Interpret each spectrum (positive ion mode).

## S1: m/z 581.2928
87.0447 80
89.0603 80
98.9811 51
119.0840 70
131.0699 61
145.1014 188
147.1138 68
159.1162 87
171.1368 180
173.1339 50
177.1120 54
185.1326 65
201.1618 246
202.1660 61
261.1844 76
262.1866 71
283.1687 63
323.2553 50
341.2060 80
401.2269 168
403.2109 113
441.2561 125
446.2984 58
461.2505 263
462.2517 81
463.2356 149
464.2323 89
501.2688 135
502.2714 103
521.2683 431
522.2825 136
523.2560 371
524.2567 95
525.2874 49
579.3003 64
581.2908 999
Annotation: Tentative composition C28H46NaO11+. This scan alone may not settle the call. (p = 0.77). tR 335 s.
Peaks: 87.0447: C4H7O2+; 89.0603: C4H9O2+; 131.0699: C6H11O3+; 145.1014: C11H13+; 159.1162: C12H15+; 171.1368: C10H19O2+; 185.1326: C14H17+; 261.1844: C17H25O2+; 283.1687: C19H23O2+; 323.2553: C18H36NaO3+; 341.2060: C20H30NaO3+; 401.2269: C22H34NaO5+; 446.2984: C25H43NaO5+•; 521.2683: C26H42NaO9+; 522.2825: C28H42O9+•; 581.2908: C28H46NaO11+ precursor

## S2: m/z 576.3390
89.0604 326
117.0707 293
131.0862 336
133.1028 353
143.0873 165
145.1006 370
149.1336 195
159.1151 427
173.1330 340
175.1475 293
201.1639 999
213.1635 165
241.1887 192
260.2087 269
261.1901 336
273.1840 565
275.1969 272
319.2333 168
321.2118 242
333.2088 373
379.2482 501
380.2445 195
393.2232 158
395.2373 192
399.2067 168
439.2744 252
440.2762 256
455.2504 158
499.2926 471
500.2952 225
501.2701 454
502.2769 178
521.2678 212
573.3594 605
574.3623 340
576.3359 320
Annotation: Tentative composition C28H50NO11+. This scan alone may not settle the call. tR 334 s.

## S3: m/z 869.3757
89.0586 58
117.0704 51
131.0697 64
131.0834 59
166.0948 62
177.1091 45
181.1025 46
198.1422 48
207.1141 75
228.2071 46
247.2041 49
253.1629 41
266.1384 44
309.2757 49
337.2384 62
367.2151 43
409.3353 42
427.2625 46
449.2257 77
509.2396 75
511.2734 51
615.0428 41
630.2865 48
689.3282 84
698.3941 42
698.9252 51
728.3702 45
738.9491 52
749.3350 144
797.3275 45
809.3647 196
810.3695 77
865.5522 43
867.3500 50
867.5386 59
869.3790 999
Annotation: Tentative composition C40H62NaO19+. This scan alone may not settle the call. (p = 0.82). tR 335 s.
Peaks: 89.0586: C4H9O2+; 117.0704: C9H9+; 131.0697: C6H11O3+; 253.1629: C11H25O6+; 309.2757: C18H38NaO2+; 337.2384: C20H33O4+; 509.2396: C26H37O10+; 728.3702: C38H57NaO12+•; 869.3790: C40H62NaO19+ precursor

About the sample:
Source: Homo sapiens
Acquired on: maXis impact HD
Preparation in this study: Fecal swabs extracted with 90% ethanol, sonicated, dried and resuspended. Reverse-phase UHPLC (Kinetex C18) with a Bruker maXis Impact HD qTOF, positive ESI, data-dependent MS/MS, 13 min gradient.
Extract: 90% ethanol-water
Material: stool (fecal swab)
Method: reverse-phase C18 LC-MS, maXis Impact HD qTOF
Project: American Gut Phase 1 - Metabolomics
